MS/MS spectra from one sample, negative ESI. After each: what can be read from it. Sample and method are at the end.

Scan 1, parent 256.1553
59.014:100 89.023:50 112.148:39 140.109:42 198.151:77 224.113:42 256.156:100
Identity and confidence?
Best ion formula, uncertain: C13H22NO4-. A better scan would help confirm this. Confidence 0.71. The spectrum may be mixed. Observed at 0.7 min. CE 30.
Peak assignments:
59.014 = C2H3O2-
140.109 = C8H14NO-
198.151 = C11H20NO2- loss of C2H2O2
256.156 = C13H22NO4- precursor

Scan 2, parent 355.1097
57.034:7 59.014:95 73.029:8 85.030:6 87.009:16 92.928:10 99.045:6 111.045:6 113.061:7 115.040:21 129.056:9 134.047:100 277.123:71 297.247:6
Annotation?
C13H24ClN2O5S-; most likely C13H24N2O5S as [M+Cl]-. No structure assigned. Likely class: Carboxylic acids and derivatives. Another ion of the same compound would help confirm this. Confidence 0.93. The spectrum may be mixed. Observed at 0.7 min. CE 30.
Peak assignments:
57.034 = C3H5O-
59.014 = C2H3O2-
73.029 = C3H5O2-
85.030 = C4H5O2-
87.009 = C3H3O3-
99.045 = C5H7O2-
111.045 = C6H7O2-
113.061 = C6H9O2-
115.040 = C5H7O3-
129.056 = C6H9O3-
277.123 = C11H21N2O4S- loss of C2H3ClO

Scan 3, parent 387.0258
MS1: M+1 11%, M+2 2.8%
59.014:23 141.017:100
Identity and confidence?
Likely salt cluster ion: C10H15O10Na4-. Confidence 0.86. Observed at 0.7 min. CE 30.

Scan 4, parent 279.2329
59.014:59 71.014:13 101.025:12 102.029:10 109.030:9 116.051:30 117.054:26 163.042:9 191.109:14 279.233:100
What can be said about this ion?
Best ion formula, uncertain: C18H31O2-. A better scan would help confirm this. The spectrum may be mixed. Observed at 0.8 min. CE 30.

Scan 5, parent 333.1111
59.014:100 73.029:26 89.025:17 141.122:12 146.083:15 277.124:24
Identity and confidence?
Unassigned. The spectrum may be mixed. Observed at 0.8 min. CE 30.

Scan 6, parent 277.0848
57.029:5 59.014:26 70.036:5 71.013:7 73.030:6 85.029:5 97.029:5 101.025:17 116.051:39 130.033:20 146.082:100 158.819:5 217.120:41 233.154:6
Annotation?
No confident match or formula. The spectrum may be mixed. Observed at 0.8 min. CE 30.

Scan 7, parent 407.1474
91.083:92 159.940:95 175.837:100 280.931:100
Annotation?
Best ion formula, uncertain: C18H28ClO8-. Another ion of the same compound would help confirm this. Much of the strong signal is not assigned to this ion. Observed at 0.8 min. CE 30.

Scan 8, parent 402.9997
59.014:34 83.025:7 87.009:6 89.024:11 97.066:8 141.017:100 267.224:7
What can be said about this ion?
Likely salt cluster ion: C8H15O12PNa3-. Confidence 0.97. The spectrum may be mixed. Observed at 0.8 min. CE 30.

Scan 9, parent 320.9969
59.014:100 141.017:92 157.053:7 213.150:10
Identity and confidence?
Likely salt cluster ion: C6H12O10PNa2-. A better scan would help confirm this. Confidence 0.94. The spectrum may be mixed. Observed at 0.8 min. CE 30.

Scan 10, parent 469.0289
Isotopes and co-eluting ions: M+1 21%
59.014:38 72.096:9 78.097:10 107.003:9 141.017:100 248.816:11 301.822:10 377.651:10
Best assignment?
Likely salt cluster ion: C12H18O12Na5-. A better scan would help confirm this. Confidence 0.90. Observed at 0.8 min. CE 30.

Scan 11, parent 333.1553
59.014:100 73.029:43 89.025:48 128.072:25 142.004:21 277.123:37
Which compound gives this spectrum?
Best ion formula, uncertain: C15H25O8-. Confidence 0.69. The spectrum may be mixed. Observed at 0.8 min. CE 30.
Peak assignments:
59.014 = C2H3O2-
73.029 = C3H5O2-
89.025 = C3H5O3-

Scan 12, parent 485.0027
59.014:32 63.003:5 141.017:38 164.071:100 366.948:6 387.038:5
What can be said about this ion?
Likely salt cluster ion: C10H18O14PNa4-. Confidence 0.53. The spectrum may be mixed. Observed at 0.8 min. CE 30.

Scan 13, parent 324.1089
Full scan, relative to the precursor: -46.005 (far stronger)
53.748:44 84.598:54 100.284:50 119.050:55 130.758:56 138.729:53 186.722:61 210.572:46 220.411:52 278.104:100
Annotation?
Best ion formula, uncertain: C15H18NO7-. Another ion of the same compound would help confirm this. Much of the strong signal is not assigned to this ion. Observed at 0.8 min. CE 30.

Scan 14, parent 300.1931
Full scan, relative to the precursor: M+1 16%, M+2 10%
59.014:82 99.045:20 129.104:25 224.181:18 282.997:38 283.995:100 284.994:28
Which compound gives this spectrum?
Unassigned. Observed at 0.8 min. CE 30.

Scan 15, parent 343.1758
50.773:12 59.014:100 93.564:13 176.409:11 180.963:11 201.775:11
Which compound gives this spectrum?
Composition C17H27O7-; not identified further. Confidence 0.95. The spectrum may be mixed. Observed at 0.8 min. CE 30.
Peak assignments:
59.014 = C2H3O2-

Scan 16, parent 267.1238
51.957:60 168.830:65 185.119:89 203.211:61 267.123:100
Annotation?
Best ion formula, uncertain: C14H19O5-. The spectrum may be mixed. Observed at 0.8 min. CE 30.

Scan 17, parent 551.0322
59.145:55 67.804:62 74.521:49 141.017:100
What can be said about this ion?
Likely salt cluster ion: C14H21O14Na6-. A better scan would help confirm this. Confidence 0.92. The spectrum may be mixed. Observed at 0.8 min. CE 30.

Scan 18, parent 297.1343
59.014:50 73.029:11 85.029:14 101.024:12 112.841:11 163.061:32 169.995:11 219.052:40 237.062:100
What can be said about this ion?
Composition C15H21O6-; not identified further. A better scan would help confirm this. The spectrum may be mixed. Observed at 0.8 min. CE 30.

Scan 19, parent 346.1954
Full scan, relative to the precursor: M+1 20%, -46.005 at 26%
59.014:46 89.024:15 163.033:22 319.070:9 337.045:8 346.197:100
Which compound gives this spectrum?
Composition C17H29O7-; not identified further. What was isolated is the M+1 isotope of that ion. Confidence 0.93. Observed at 0.8 min. CE 30.

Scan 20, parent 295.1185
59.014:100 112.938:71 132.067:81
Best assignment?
Best ion formula, uncertain: C15H19O6-. The spectrum may be mixed. Observed at 0.8 min. CE 30.

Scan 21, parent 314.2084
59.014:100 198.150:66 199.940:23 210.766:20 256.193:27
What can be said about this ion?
Best ion formula, uncertain: C15H28N3O4-. A better scan would help confirm this. Confidence 0.74. The spectrum may be mixed. Observed at 0.8 min. CE 30.
Peak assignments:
59.014 = C2H3O2-
198.150 = C11H20NO2-
256.193 = C14H26NO3- loss of CH2N2O

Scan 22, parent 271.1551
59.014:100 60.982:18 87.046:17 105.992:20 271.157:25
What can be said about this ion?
Best ion formula, uncertain: C14H23O5-. Confidence 0.72. The spectrum may be mixed. Observed at 0.8 min. CE 30.
Peak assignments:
59.014 = C2H3O2-
87.046 = C4H7O2-
271.157 = C14H23O5- precursor

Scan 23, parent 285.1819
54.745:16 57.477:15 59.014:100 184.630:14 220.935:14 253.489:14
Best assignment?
C14H25N2O4-; most likely C14H26N2O4 as [M-H]-. No structure assigned. A better scan would help confirm this. Confidence 0.77. The spectrum may be mixed. Observed at 0.8 min. CE 30.
Peak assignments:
59.014 = C2H3O2-

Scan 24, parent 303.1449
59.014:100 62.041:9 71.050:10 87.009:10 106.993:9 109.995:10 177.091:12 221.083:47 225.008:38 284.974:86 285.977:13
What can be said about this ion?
Composition C14H23O7-; not identified further. A better scan would help confirm this. The spectrum may be mixed. Observed at 0.8 min. CE 30.

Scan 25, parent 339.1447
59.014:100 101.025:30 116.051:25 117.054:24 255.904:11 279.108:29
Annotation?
Best ion formula, uncertain: C17H23O7-. A better scan would help confirm this. Confidence 0.88. The spectrum may be mixed. Observed at 0.8 min. CE 30.
Peak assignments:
59.014 = C2H3O2-
101.025 = C4H5O3-

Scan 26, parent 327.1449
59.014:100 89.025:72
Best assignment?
Best ion formula, uncertain: C16H23O7-. A better scan would help confirm this. Confidence 0.83. The spectrum may be mixed. Observed at 0.8 min. CE 30.
Peak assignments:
59.014 = C2H3O2-
89.025 = C3H5O3-

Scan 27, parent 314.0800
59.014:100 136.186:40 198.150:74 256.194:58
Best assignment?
Best ion formula, uncertain: C14H17ClNO5-. Another ion of the same compound would help confirm this. Much of the strong signal is not assigned to this ion. The spectrum may be mixed. Observed at 0.8 min. CE 30.

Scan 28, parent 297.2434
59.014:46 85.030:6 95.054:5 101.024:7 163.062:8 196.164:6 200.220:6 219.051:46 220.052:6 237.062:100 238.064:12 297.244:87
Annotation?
Composition C18H33O3-; not identified further. A better scan would help confirm this. Much of the strong signal is not assigned to this ion. The spectrum may be mixed. Observed at 0.8 min. CE 30.

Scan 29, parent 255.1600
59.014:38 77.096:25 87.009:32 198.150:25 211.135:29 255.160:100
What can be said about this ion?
Composition C14H23O4-; not identified further. The spectrum may be mixed. Observed at 0.8 min. CE 30.

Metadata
Organism: Caenorhabditis elegans
Mass spectrometer: Thermo Orbitrap ID-X Tribrid
Run details: method: negative mode lipidomics, C18; genotype: osm-8(dr170) ptr-23(dr180) double mutant; material: whole worms (day 1 adults); time: day 1 adult; medium: NGM plates with OP50, 51 mM NaCl; chromatography: Reversed phase; Thermo Accucore Vanquish C18+ UHPLC (100 x 2.1mm, 1.5um)
Dataset: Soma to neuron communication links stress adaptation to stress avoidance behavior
